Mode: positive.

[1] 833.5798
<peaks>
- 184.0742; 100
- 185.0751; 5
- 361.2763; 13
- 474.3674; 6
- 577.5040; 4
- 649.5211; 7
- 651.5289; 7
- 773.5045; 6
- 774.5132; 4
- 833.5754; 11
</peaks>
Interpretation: Ion formula probably C47H82N2O8P+. Eluted at 8.0 min.
Peak assignments: m/z 773.5045 C45H74O8P+ loss of C2H8N2; m/z 833.5754 precursor

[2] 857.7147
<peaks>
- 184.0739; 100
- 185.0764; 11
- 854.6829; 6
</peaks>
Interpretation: A weak lead: PC O-42:2, C50H98NO7P, [M+H]+. What was isolated is the M+1 isotope of that ion. Eluted at 7.6 min.

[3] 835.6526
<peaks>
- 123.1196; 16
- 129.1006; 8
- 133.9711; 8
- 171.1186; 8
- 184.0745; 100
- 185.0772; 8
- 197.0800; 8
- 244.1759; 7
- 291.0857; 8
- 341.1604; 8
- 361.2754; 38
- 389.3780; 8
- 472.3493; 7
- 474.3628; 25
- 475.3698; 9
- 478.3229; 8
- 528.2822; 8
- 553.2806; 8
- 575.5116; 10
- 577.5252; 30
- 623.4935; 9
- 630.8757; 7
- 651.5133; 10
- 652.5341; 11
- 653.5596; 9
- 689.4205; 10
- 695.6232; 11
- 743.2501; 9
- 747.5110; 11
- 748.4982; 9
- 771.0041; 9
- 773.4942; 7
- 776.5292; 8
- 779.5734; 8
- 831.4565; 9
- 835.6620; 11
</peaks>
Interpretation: Probably PS O-39:1, C45H88NO9P, as [M+NH4]+. Eluted at 6.9 min.
Peak assignments: m/z 129.1006 C6H13N2O+; m/z 133.9711 C2NO6+; m/z 197.0800 C10H13O4+; m/z 389.3780 C27H49O+; m/z 475.3698 C25H51N2O6+; m/z 575.5116 C34H72O4P+

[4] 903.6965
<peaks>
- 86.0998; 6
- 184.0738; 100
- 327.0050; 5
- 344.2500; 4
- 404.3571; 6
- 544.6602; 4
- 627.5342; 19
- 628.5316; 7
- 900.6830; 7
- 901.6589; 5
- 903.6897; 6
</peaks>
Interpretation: A weak lead: PC O-46:7, C54H96NO7P, [M+H]+. What was isolated is the M+1 isotope of that ion. Eluted at 9.1 min.

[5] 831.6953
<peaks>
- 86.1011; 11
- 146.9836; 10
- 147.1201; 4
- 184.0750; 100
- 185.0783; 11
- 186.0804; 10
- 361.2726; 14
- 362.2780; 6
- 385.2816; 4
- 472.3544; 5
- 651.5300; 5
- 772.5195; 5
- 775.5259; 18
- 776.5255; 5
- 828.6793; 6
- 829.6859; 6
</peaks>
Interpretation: Ion formula probably C47H96N2O7P+. Eluted at 10.7 min.
Peak assignments: m/z 146.9836 C4H4O4P+; m/z 472.3544 C26H51NO4P+; m/z 651.5300 C36H76O7P+

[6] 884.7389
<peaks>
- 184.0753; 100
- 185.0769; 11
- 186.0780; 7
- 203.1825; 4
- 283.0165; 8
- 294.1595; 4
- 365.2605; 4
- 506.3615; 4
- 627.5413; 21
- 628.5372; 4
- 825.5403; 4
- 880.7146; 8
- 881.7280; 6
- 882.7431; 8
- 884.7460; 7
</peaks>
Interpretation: Likely formula C52H102NO7P ([M+H]+, ion C52H103NO7P+). Class: Glycerophospholipids. Eluted at 9.0 min.
Peak assignments: m/z 506.3615 C26H53NO6P+; m/z 628.5372 C37H75NO4P+

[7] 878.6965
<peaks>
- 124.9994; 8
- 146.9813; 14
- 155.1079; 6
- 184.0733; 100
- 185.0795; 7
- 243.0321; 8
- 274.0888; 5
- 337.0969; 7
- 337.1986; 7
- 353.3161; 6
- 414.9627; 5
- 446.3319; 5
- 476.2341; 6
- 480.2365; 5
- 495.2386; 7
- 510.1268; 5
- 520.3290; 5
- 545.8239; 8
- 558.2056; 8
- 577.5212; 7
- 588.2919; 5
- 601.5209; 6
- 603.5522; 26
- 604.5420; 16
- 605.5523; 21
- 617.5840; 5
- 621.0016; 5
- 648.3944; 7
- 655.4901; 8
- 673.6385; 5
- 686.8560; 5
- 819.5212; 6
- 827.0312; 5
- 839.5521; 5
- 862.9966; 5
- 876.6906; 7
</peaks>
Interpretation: Ion formula probably C52H97NO7P+. Eluted at 7.5 min.
Peak assignments: m/z 124.9994 C2H6O4P+; m/z 353.3161 C26H41+; m/z 577.5212 C37H69O4+; m/z 601.5209 C39H69O4+; m/z 604.5420 C35H75NO4P+; m/z 605.5523 C39H73O4+; m/z 617.5840 C41H77O3+

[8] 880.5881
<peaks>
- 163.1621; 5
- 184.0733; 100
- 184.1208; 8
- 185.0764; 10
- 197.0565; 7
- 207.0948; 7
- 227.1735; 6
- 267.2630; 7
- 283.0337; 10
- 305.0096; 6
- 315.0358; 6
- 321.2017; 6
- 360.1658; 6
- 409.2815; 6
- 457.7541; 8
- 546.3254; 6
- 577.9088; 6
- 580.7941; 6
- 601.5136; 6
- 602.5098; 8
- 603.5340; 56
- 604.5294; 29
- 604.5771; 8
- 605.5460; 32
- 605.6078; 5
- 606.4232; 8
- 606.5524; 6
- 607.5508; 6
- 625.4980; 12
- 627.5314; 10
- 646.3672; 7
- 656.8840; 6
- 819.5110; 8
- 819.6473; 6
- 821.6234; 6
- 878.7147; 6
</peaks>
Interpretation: Ion formula probably C45H87NO13P+. This ion alone may not settle the call. Eluted at 7.2 min.
Peak assignments: m/z 197.0565 C6H14O5P+; m/z 283.0337 C12H12O6P+; m/z 360.1658 C16H26NO8+; m/z 546.3254 C27H48NO10+; m/z 601.5136 C39H69O4+; m/z 602.5098 C38H68NO4+; m/z 603.5340 C39H71O4+; m/z 604.5294 C38H70NO4+; m/z 606.5524 C35H77NO4P+

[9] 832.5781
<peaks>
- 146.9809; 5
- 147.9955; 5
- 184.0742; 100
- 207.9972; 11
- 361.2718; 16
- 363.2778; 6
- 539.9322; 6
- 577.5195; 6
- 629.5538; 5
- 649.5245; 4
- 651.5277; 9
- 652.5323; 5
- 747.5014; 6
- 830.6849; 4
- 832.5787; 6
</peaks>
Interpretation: Probably PC 40:7, C48H82NO8P, as [M+H]+. A better scan would help confirm this. Eluted at 7.2 min.
Peak assignments: m/z 361.2718 C23H37O3+; m/z 577.5195 C37H69O4+; m/z 629.5538 C41H73O4+; m/z 832.5787 precursor

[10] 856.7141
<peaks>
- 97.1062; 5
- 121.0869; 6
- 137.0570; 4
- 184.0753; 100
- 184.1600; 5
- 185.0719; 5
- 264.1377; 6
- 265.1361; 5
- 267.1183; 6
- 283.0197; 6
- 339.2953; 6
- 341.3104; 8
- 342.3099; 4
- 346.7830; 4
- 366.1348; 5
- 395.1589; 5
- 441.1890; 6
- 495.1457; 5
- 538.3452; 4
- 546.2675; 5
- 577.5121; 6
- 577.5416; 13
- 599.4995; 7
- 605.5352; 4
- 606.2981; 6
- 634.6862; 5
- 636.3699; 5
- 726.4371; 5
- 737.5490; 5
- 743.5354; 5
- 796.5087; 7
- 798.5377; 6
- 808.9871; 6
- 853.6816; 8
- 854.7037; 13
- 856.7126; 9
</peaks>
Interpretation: A weak lead: PC O-42:2, C50H98NO7P, [M+H]+. Eluted at 7.1 min.
Peak assignments: m/z 121.0869 C5H13O3+; m/z 634.6862 C43H88NO+; m/z 856.7126 precursor

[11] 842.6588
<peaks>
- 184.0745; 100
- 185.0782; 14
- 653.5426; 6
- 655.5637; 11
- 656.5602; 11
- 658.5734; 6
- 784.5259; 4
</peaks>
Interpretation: Likely formula C48H92NO8P ([M+H]+, ion C48H93NO8P+). Class: Glycerophospholipids. Eluted at 8.5 min.
Peak assignments: m/z 653.5426 C36H78O7P+; m/z 658.5734 C42H76NO4+

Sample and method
Source: Homo sapiens
Mass spectrometer: maXis
This injection: blank injection
Run details: material: sputum; clinical group: cystic fibrosis; extract: ethyl acetate and methanol; method: Bruker maXis Impact II, C18 reversed-phase LC-MS/MS
Study: Longitudinal CF Sputum Samples
Tags: Cystic Fibrosis
